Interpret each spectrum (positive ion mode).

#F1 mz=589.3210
55.0547:14[C4H7+] 67.0546:10[C5H7+] 83.0857:40[C6H11+] 97.1013:45[C7H13+] 107.0856:16[C8H11+] 111.0805:19[C7H11O+] 123.0805:11 125.0962:69 139.0755:12[C8H11O2+] 153.0911:19[C9H13O2+] 157.0863:12[C8H13O3+] 171.1017:15[C9H15O3+] 175.0968:22[C8H15O4+] 189.1123:56[C9H17O4+] 213.1123:42[C11H17O4+] 227.1281:100[C12H19O4+] 228.1313:13 245.1383:25[C12H21O5+] 383.2069:24[C20H31O7+] 397.2231:18[C21H33O7+ loss of C8H16O5] 401.2173:30[C20H33O8+ loss of C9H16O4] 415.2334:14[C21H35O8+ loss of C8H14O4]
Annotation: Tentative composition C29H49O12+. Eluted at 209 s.

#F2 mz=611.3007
55.0549:33[C4H7+] 59.0497:33[C3H7O+] 81.0702:38[C6H9+] 89.0598:32[C4H9O2+] 93.0700:49[C7H9+] 95.0856:49[C7H11+] 97.1013:45[C7H13+] 99.0443:51[C5H7O2+] 107.0855:57[C8H11+] 109.0652:36[C7H9O+] 109.1012:35[C8H13+] 111.0807:40[C7H11O+] 121.1015:32 123.0807:44 125.0964:100 135.0808:35[C9H11O+] 149.0968:41[C10H13O+] 153.0917:36[C9H13O2+] 189.1130:33[C9H17O4+] 211.0944:54[C9H16NaO4+] 227.1276:57[C12H19O4+] 423.1912:36
Annotation: Tentative composition C29H48NaO12+. Eluted at 210 s.

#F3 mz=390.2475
67.0546:29[C5H7+] 69.0702:32[C5H9+] 71.0859:33[C5H11+] 81.0701:51[C6H9+] 83.0857:47[C6H11+] 93.0700:48[C7H9+] 95.0857:56[C7H11+] 97.1013:39[C7H13+] 99.0442:27[C5H7O2+] 99.0806:33[C6H11O+] 107.0857:38[C8H11+] 109.1013:46[C8H13+] 111.0805:31[C7H11O+] 121.1012:37 123.0806:36 125.0963:61 149.0235:84[C8H5O3+] 155.1067:30[C9H15O2+] 187.1328:30[C10H19O3+] 189.1124:44[C9H17O4+] 355.2122:100[C19H31O6+ loss of H2O + NH3] 356.2144:28
Annotation: Tentative composition C19H36NO7+. This ion alone may not settle the call. Eluted at 209 s.

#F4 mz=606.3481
55.0548:11[C4H7+] 67.0547:11[C5H7+] 83.0857:28[C6H11+] 97.1013:37[C7H13+] 107.0857:15[C8H11+] 111.0805:13[C7H11O+] 125.0962:60 139.0755:10[C8H11O2+] 153.0912:12[C9H13O2+] 157.0865:11[C8H13O3+] 171.1021:12[C9H15O3+] 175.0967:17[C8H15O4+] 189.1124:48[C9H17O4+] 213.1124:37[C11H17O4+] 227.1281:100[C12H19O4+] 228.1312:13 241.1431:10[C13H21O4+] 245.1382:23[C12H21O5+] 383.2063:24[C20H31O7+] 397.2226:13[C21H33O7+] 401.2163:36[C20H33O8+] 415.2336:16[C21H35O8+ loss of C8H17NO4]
Annotation: Tentative composition C29H52NO12+. Eluted at 210 s.

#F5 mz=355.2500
67.0546:40[C5H7+] 71.0859:44[C5H11+] 81.0701:66[C6H9+] 83.0857:61[C6H11+] 93.0700:88[C7H9+] 95.0856:79[C7H11+] 97.1013:42[C7H13+] 99.0441:47[C5H7O2+] 99.0806:57[C6H11O+] 107.0856:63[C8H11+] 109.1013:71[C8H13+] 111.0806:72[C7H11O+] 121.1012:40 123.0807:49 125.0963:82 137.0962:49[C9H13O+] 151.1119:60[C10H15O+] 155.1070:37[C9H15O2+] 163.0756:53[C10H11O2+ loss of C10H24O3] 263.2005:72[C17H27O2+ loss of C3H8O3] 281.2110:97[C17H29O3+ loss of C3H6O2] 295.1324:100
Annotation: Tentative composition C20H35O5+. Eluted at 207 s.

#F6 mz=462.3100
69.0702:12[C5H9+] 81.0701:26[C6H9+] 83.0857:18[C6H11+] 93.0700:12[C7H9+] 95.0856:23[C7H11+] 97.1013:30[C7H13+] 99.0441:11[C5H7O2+] 107.0857:23[C8H11+] 109.1013:13[C8H13+] 121.1013:10 125.0962:50 135.0806:10[C9H11O+] 137.1326:17[C10H17+] 147.1170:19[C11H15+] 189.1124:37[C9H17O4+] 201.1487:38[C11H21O3+] 227.1280:100[C12H19O4+] 228.1312:12 245.1382:46[C12H21O5+] 257.1747:27[C14H25O4+] 427.2696:59[C23H39O7+ loss of H2O + NH3] 428.2733:19
Annotation: Likely formula C23H40O8 ([M+NH4]+, ion C23H44NO8+). Eluted at 209 s.

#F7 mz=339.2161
67.0547:5[C5H7+] 71.0859:7[C5H11+] 81.0701:9[C6H9+] 83.0494:5[C5H7O+] 85.0650:7[C5H9O+] 93.0699:7[C7H9+] 95.0857:11[C7H11+] 99.0441:6[C5H7O2+] 99.0806:7[C6H11O+] 107.0857:7[C8H11+] 109.0650:6[C7H9O+] 109.1014:7[C8H13+] 121.1013:5 123.0805:7 125.0963:6 149.0969:5[C10H13O+ loss of C9H18O4] 151.1116:5[C10H15O+ loss of C9H16O4] 153.0911:5[C9H13O2+ loss of C10H18O3] 183.1019:6[C10H15O3+ loss of C9H16O2] 211.0944:37 212.0980:5 339.2154:100[C19H31O5+ (precursor)]
Annotation: Tentative composition C19H31O5+. Eluted at 207 s.

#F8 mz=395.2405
60.0449:9 71.0496:4[C4H7O+] 81.0701:5[C6H9+] 85.0651:5[C5H9O+] 93.0700:6[C7H9+] 95.0857:7[C7H11+] 99.0443:7[C5H7O2+] 99.0807:5[C6H11O+] 107.0857:8[C8H11+] 109.1014:6[C8H13+] 121.1014:6 123.0806:6 125.0963:11 127.1119:7[C8H15O+] 133.1012:5[C10H13+] 151.1123:4[C10H15O+] 155.1070:5[C9H15O2+] 165.1277:4[C11H17O+] 209.1174:5[C12H17O3+ loss of C8H19NaO3] 245.0696:5 249.1467:5[C13H22NaO3+ loss of C7H14O3] 395.2434:100[C20H36NaO6+ (precursor)]
Annotation: Tentative composition C20H36NaO6+. This ion alone may not settle the call. Eluted at 207 s.

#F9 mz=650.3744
55.0548:10[C4H7+] 67.0547:14[C5H7+] 81.0702:9[C6H9+] 83.0857:13[C6H11+] 97.1013:36[C7H13+] 107.0857:17[C8H11+] 109.1014:21[C8H13+] 125.0963:66 135.0808:8[C9H11O+] 153.0912:9[C9H13O2+] 155.1072:10[C9H15O2+] 171.1016:14[C9H15O3+] 173.1176:18[C9H17O3+] 189.1124:64[C9H17O4+] 227.1281:100[C12H19O4+] 228.1315:12 245.1381:20[C12H21O5+] 397.2227:14[C21H33O7+] 399.2374:14[C21H35O7+] 415.2330:22[C21H35O8+] 427.2333:21[C22H35O8+] 445.2444:29[C22H37O9+]
Annotation: Tentative composition C31H56NO13+. Eluted at 207 s.

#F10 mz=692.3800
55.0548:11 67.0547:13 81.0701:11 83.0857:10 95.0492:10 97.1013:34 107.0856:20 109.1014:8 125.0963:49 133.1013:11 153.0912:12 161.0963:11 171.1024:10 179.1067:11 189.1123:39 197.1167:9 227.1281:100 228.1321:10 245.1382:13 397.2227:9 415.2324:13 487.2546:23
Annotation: Low-mass fragments fit 171.1024 C9H15O3+, 133.1013 C10H13+, 109.1014 C8H13+, 107.0856 C8H11+, 97.1013 C7H13+, 83.0857 C6H11+, 81.0701 C6H9+, 67.0547 C5H7+, 55.0548 C4H7+. Tentative formulas, best first: C40H54NO9+ 0.10. Eluted at 208 s.

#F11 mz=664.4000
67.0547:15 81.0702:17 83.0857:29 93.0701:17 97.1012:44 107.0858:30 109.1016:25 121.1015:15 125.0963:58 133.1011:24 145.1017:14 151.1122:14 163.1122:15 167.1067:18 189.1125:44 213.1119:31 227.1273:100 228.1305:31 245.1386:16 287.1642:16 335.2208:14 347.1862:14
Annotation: Low-mass fragments fit 145.1017 C11H13+, 133.1011 C10H13+, 109.1016 C8H13+, 107.0858 C8H11+, 97.1012 C7H13+, 93.0701 C7H9+, 83.0857 C6H11+, 81.0702 C6H9+, 67.0547 C5H7+. Tentative formulas, best first: C43H54NO5+ 0.13. Eluted at 210 s.

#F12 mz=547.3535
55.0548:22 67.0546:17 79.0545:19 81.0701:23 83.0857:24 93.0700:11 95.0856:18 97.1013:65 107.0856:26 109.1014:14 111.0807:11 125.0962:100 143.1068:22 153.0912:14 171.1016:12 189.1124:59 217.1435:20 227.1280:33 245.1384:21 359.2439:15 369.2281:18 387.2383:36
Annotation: Low-mass fragments fit 109.1014 C8H13+, 107.0856 C8H11+, 97.1013 C7H13+, 95.0856 C7H11+, 93.0700 C7H9+, 83.0857 C6H11+, 81.0701 C6H9+, 79.0545 C6H7+, 67.0546 C5H7+, 55.0548 C4H7+. Tentative formulas, best first: C34H47N2O4+ 0.17. Eluted at 210 s.

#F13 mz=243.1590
59.0496:2 67.0546:2 71.0859:4 81.0701:16[C6H9+ loss of C7H14O4] 83.0493:2 85.0650:3 91.0543:2 93.0700:5[C7H9+ loss of C6H14O4] 95.0857:2 99.0806:3 109.0649:32[C7H9O+ loss of C6H14O3] 110.0682:2 111.0442:9[C6H7O2+ loss of C7H16O2] 127.0755:19[C7H11O2+ loss of C6H12O2] 128.0788:2 133.1014:2 137.0599:100 138.0633:9 155.0705:26[C8H11O3+ loss of C5H12O] 156.0738:2 173.0811:33[C8H13O4+ loss of C5H10] 174.0845:3
Annotation: Likely formula C13H22O4 ([M+H]+, ion C13H23O4+). Eluted at 208 s.

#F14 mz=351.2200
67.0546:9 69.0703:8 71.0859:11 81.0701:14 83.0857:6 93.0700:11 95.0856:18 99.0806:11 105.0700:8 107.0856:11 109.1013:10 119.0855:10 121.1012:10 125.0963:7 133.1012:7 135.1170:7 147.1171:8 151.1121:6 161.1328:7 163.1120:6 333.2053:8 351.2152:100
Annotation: Low-mass fragments fit 161.1328 C12H17+, 147.1171 C11H15+, 135.1170 C10H15+, 133.1012 C10H13+, 119.0855 C9H11+, 109.1013 C8H13+, 107.0856 C8H11+, 105.0700 C8H9+, 95.0856 C7H11+, 93.0700 C7H9+, 83.0857 C6H11+, 81.0701 C6H9+, 71.0859 C5H11+, 69.0703 C5H9+, 67.0546 C5H7+. Tentative formulas, best first: C17H35O5S+ 0.12. Eluted at 208 s.

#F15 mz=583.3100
81.0699:54[C6H9+] 83.0856:44[C6H11+] 85.0650:50[C5H9O+] 93.0701:56[C7H9+] 95.0858:82[C7H11+] 97.0649:44[C6H9O+] 97.1013:56[C7H13+] 99.0443:75[C5H7O2+] 107.0857:86[C8H11+] 109.0647:63[C7H9O+] 109.1011:77[C8H13+] 111.0803:49[C7H11O+] 121.1012:57 123.0417:100[C5H8NaO2+] 123.0804:64 125.0963:99 135.0808:51[C9H11O+] 140.0685:47 149.0965:54[C10H13O+] 153.0911:47[C9H13O2+] 163.1116:49[C11H15O+] 227.1264:57
Annotation: Tentative composition C28H48NaO11+. Eluted at 207 s.

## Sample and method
Source: Homo sapiens
Mass spectrometer: Q Exactive
Material: arm skin swab
Method: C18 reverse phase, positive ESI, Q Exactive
Extract: ethanol-water (9:1)
Time: day 14
